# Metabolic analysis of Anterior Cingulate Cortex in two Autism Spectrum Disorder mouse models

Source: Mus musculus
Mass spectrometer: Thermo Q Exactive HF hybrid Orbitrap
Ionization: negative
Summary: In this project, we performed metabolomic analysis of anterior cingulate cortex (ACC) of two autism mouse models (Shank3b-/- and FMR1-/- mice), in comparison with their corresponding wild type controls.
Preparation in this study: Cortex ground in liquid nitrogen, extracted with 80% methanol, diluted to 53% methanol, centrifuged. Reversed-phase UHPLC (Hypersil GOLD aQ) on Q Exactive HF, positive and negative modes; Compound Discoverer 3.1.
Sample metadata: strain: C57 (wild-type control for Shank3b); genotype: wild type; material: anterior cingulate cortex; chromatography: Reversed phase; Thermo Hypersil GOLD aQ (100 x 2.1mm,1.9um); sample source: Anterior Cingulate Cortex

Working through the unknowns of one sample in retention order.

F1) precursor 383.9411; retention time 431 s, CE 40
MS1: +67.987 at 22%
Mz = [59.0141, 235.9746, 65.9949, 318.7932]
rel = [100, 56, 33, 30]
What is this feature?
Likely inorganic or metal-containing ion. This scan alone may not settle the call.

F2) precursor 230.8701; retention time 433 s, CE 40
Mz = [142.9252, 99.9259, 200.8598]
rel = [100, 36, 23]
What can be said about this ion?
Likely inorganic or metal-containing ion.

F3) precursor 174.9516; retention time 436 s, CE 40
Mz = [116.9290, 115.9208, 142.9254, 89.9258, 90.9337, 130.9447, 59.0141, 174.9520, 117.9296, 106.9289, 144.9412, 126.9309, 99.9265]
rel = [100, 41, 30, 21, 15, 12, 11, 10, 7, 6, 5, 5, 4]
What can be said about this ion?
Likely inorganic or metal-containing ion. The spectrum may be mixed.
